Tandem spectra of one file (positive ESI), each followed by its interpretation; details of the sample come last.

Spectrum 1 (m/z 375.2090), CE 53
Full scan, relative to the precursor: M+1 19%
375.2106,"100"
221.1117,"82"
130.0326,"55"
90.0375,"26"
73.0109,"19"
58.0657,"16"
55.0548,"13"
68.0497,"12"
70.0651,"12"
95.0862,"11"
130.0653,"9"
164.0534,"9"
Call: Formula candidates: C21H31N2O2S+, score 0.89. Top candidate: [M+H]+ of C21H30N2O2S. If C21H31N2O2S+: fragment formulas: 221.1117 C12H17N2S+, 164.0534 C9H10NS+, 130.0653 C9H8N+, 130.0326 C5H8NOS+, 95.0862 C7H11+, 90.0375 C3H8NS+, 73.0109 C3H5S+, 70.0651 C4H8N+, 68.0497 C4H6N+, 58.0657 C3H8N+, 55.0548 C4H7+. RT = 3.4 min

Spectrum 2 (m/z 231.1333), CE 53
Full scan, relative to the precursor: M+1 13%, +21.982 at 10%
84.0810,"100" C5H10N+ (C5H9NO4 lost)
126.0916,"28" C7H12NO+ (C3H7NO3 lost)
110.0604,"15" C6H8NO+ (C4H11NO3 lost)
65.0390,"11" C5H5+ (C5H14N2O4 lost)
80.0497,"11" C5H6N+ (C5H13NO4 lost)
56.0500,"11" C3H6N+ (C7H13NO4 lost)
190.0175,"8"
92.0498,"5" C6H6N+ (C4H13NO4 lost)
109.0525,"5"
92.9573,"5"
54.9328,"4"
Call: [M+H]+ of C10H18N2O4, probably N,N'-Diacetyl-lysine, CC(=O)NCCCCC(NC(C)=O)C(=O)O. Class: Carboxylic acids and derivatives. Estimated probability 0.75. RT = 2.4 min.
Structure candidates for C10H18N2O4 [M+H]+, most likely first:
N,N'-Diacetyl-lysine, CC(=O)NCCCCC(NC(C)=O)C(=O)O: 75%
something else: 25%

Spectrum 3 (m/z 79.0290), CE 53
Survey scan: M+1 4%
52.0188,"100" C3H2N+ (HCN lost)
60.7357,"19"
64.5921,"17"
57.8395,"16"
Call: Likely formula C4H2N2 ([M+H]+, ion C4H3N2+). A better scan would help confirm this. Estimated probability 0.87. RT = 2.6 min.
Structure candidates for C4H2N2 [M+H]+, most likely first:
fumaronitrile, N#CC=CC#N: 33%
something else: 67%

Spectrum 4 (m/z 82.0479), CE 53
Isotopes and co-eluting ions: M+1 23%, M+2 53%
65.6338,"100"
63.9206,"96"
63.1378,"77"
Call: Ion formula C4H5N2+; adduct and structure open. What was isolated is the M+1 isotope of that ion. RT = 2.4 min

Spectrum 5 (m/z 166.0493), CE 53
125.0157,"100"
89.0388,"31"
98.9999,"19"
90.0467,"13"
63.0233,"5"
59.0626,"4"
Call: Tentative composition C10H10Cl+. What was isolated is the M+1 isotope of that ion. Estimated probability 0.70. The spectrum may be mixed. RT = 2.9 min

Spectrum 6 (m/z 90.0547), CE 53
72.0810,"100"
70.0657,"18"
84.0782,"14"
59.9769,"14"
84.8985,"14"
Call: Ion formula C3H8NO2+; adduct and structure open. Much of the strong signal is not assigned to this ion. RT = 2.2 min

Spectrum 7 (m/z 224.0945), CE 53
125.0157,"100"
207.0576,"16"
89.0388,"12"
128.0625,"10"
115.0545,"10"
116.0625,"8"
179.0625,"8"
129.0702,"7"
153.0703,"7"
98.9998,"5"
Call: Unknown. The spectrum may be mixed. RT = 2.4 min

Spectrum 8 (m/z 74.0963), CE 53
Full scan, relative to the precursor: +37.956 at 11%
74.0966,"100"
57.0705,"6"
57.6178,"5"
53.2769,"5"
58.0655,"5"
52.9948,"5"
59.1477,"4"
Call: Likely formula C4H11N ([M+H]+, ion C4H12N+). RT = 3.6 min

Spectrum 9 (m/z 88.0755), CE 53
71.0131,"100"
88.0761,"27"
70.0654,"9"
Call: Ion formula C4H10NO+; adduct and structure open. A better scan would help confirm this. Much of the strong signal is not assigned to this ion. The spectrum may be mixed. RT = 2.6 min

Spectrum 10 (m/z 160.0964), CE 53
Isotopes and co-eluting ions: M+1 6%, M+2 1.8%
98.0967,"100" C6H12N+ (CH2O3 lost)
160.0974,"47" C7H14NO3+ precursor
70.0653,"14" C4H8N+ (C3H6O3 lost)
Call: Likely formula C7H13NO3 ([M+H]+, ion C7H14NO3+). Estimated probability 0.81. RT = 2.4 min

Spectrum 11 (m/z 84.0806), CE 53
56.0500,"100" C3H6N+ (C2H4 lost)
84.0810,"59" C5H10N+ precursor
58.0733,"30"
Call: Likely formula C5H9N ([M+H]+, ion C5H10N+). A better scan would help confirm this. Estimated probability 0.71. The spectrum may be mixed. RT = 2.6 min.
Structure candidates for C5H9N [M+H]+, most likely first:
Pentanenitrile, CCCCC#N: 29%
2-Methylbutyronitrile, CCC(C)C#N: 7%
1-methyl-1-azaspiro[2.2]pentane, CN1CC12CC2: 3%
something else: 61%

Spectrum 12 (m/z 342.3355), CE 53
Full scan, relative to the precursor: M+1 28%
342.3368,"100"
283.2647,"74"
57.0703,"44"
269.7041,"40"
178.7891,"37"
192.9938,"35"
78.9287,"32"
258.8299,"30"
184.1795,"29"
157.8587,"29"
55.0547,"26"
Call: Tentative composition C21H44NO2+. RT = 2.4 min

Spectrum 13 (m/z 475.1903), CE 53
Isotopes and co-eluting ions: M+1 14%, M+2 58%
125.0158,"100" C7H6Cl+ chlorobenzyl
431.7986,"34"
128.0622,"31" C10H8+•
75.9803,"30"
88.9787,"29" C3H2ClO+
155.0993,"29"
Call: [2M+H]+ of C13H16ClNO, probably Ketamine, CNC1(c2ccccc2Cl)CCCCC1=O. Another ion of the same compound would help confirm this. Estimated probability 0.72. RT = 3.1 min

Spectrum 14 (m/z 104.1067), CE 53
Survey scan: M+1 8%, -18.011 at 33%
104.1073,"100" C5H14NO+ precursor
60.0812,"51" C3H10N+ protonated trimethylamine
58.0656,"26" C3H8N+ dimethyliminium
63.0442,"15"
59.0733,"4"
63.0234,"2"
63.0412,"2"
Call: [M]+ of C5H14NO, probably Choline, C[N+](C)(C)CCO. Class: Organonitrogen compounds. Estimated probability 0.87. RT = 3.4 min.
Structure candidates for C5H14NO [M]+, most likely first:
Choline, C[N+](C)(C)CCO: 87%
something else: 13%

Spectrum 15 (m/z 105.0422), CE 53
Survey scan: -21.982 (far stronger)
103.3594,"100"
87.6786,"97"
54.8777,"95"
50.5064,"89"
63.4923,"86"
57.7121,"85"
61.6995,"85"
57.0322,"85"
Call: Tentative composition C4H6N2Na+. Another ion of the same compound would help confirm this. Much of the strong signal is not assigned to this ion. RT = 2.6 min

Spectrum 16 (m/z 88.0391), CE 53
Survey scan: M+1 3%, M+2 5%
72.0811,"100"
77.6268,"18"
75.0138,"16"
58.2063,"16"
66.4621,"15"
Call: Tentative composition C3H6NO2+. May be an in-source fragment. Much of the strong signal is not assigned to this ion. RT = 2.6 min

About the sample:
Sample origin: Rattus norvegicus
Mass spectrometer: Thermo Q Exactive Orbitrap
Treatment: fluoxetine
Material: serum
Health: control (group housed)
Time: 3 weeks treatment
Dose: 15 mg/kg/day
Run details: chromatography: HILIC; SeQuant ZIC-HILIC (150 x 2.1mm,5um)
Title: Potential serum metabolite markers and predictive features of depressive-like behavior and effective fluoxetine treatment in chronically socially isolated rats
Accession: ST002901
